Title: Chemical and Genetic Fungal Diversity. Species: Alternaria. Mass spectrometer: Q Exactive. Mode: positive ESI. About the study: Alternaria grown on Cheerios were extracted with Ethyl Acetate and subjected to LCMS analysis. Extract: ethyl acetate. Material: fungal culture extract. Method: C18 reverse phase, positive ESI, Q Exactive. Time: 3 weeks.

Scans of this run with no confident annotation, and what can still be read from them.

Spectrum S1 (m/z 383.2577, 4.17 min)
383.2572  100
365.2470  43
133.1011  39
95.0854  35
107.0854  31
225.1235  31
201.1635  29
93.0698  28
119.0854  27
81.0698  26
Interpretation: Losses from the precursor: H2O to 365.2470. Fragments with one fitting formula: 133.1011 C10H13+, 119.0854 C9H11+, 107.0854 C8H11+, 95.0854 C7H11+, 93.0698 C7H9+, 81.0698 C6H9+.

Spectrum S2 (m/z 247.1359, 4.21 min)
139.0388  100
229.1253  83 "C12H21O2S+ (H2O lost)"
247.1359  35 "C12H23O3S+ (precursor)"
135.0439  28
83.0490  25 "C5H7O+"
97.0105  13 "C5H5S+"
167.0887  12 "C10H15S+ (C2H8O3 lost)"
101.0055  9 "C4H5OS+"
141.0367  8
135.1167  8 "C10H15+"
Interpretation: Ion formula probably C12H23O3S+. This scan alone may not settle the call. Confidence 0.74.

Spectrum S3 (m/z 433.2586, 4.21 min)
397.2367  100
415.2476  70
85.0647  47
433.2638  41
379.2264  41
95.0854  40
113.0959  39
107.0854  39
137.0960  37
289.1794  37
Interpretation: Losses from the precursor: H2O to 415.2476, 2 H2O to 397.2367, 3 H2O to 379.2264. Fragments with one fitting formula: 137.0960 C9H13O+, 113.0959 C7H13O+, 107.0854 C8H11+, 95.0854 C7H11+, 85.0647 C5H9O+.

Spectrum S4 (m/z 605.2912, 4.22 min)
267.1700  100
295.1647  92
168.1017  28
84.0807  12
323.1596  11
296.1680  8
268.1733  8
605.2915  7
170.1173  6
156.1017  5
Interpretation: Fragments with one fitting formula: 170.1173 C9H16NO2+, 84.0807 C5H10N+.

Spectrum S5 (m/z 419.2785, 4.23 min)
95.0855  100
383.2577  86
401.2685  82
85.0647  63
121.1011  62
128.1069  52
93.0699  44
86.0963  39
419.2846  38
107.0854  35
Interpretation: Losses from the precursor: H2O to 401.2685, 2 H2O to 383.2577. Fragments with one fitting formula: 128.1069 C7H14NO+, 121.1011 C9H13+, 107.0854 C8H11+, 95.0855 C7H11+, 93.0699 C7H9+, 86.0963 C5H12N+, 85.0647 C5H9O+. Possible markers: 86.0963 (leucine or isoleucine immonium).

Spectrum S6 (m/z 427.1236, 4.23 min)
125.0596  100 "C7H9O2+"
181.0857  48 "C10H13O3+"
139.0752  47 "C8H11O2+"
163.0751  30 "C10H11O2+"
57.0337  15 "C3H5O+"
153.0544  13 "C8H9O3+"
367.2623  11
93.0698  11 "C7H9+"
247.0454  10 "C10H15O3S2+"
182.0927  8
Interpretation: Ion formula probably C20H27O6S2+. Another ion of the same compound would help confirm this. Confidence 0.70.

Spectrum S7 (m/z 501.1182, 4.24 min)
351.0654  100
465.0967  81 "C28H17O7+ (2 H2O lost)"
200.0915  55
369.0759  48 "C23H13O5+"
269.0239  46
101.0596  39 "C5H9O2+"
270.0313  32
182.0809  32
257.0238  31
309.0190  25
Interpretation: Ion formula probably C28H21O9+. Possibly formed in the source. Confidence 0.77.

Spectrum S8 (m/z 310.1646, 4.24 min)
203.1063  100 "C13H15O2+"
265.1066  34 "C14H17O5+ (C2H7N lost)"
139.0388  27 "C7H7O3+"
247.0960  14 "C14H15O4+ (C2H9NO lost)"
204.1097  8
177.0908  4 "C11H13O2+"
83.0490  3
Interpretation: Likely formula C16H20O5 ([M+NH4]+, ion C16H24NO5+). Confidence 0.86.

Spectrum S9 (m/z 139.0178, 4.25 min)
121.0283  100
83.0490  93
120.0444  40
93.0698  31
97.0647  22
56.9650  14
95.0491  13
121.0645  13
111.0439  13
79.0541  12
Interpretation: Likely calcium adduct ion: CaC4H7N2O+. This scan alone may not settle the call. Confidence 0.77.

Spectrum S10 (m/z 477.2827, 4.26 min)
459.2733  100 "C27H39O6+ (H2O lost)"
441.2621  94 "C27H37O5+ (2 H2O lost)"
85.0647  91 "C5H9O+"
113.0596  77 "C6H9O2+"
423.2518  61 "C27H35O4+ (3 H2O lost)"
301.1796  45 "C19H25O3+"
281.1536  37
311.2003  37 "C21H27O2+"
283.1692  32 "C19H23O2+"
405.2413  29 "C27H33O3+ (H8O4 lost)"
Interpretation: Likely formula C27H40O7 ([M+H]+, ion C27H41O7+). Confidence 0.76.

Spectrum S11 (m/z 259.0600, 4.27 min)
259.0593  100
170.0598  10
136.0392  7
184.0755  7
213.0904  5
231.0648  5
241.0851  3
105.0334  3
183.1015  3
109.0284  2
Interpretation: Losses from the precursor: CO to 231.0648. Fragments with one fitting formula: 109.0284 C6H5O2+.

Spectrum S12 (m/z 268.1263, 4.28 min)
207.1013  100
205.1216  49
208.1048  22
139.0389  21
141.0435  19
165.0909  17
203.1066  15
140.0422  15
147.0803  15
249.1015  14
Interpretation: No annotation.

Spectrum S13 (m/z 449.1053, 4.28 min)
204.0755  100 "C10H13NaO3+•"
449.1056  76 "C20H26NaO6S2+ (precursor)"
146.0337  35 "C7H7NaO2+•"
203.0677  22 "C10H12NaO3+"
269.0272  21 "C10H14NaO3S2+"
392.0658  19
268.0198  14 "C10H13NaO3S2+•"
175.0365  7 "C8H8NaO3+"
205.0790  7
161.0572  6 "C8H10NaO2+"
Interpretation: Likely formula C20H26O6S2 ([M+Na]+, ion C20H26NaO6S2+). Confidence 0.72.

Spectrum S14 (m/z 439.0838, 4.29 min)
317.0802  100 "C20H13O4+"
289.0856  33 "C19H13O3+"
318.0839  16
299.0697  12 "C20H11O3+"
86.0963  8
261.0905  6 "C18H13O2+"
375.0677  5 "C22H15O4S+ (CH2O2 + H2O lost)"
290.0889  4
212.1278  4
349.0520  3
Interpretation: Ion formula probably C23H19O7S+. Confidence 0.62.

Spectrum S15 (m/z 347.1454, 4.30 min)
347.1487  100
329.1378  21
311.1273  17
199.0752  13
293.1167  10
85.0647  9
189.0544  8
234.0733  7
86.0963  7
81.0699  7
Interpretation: Fragments with one fitting formula: 86.0963 C5H12N+, 85.0647 C5H9O+, 81.0699 C6H9+. Possible markers: 86.0963 (leucine or isoleucine immonium).
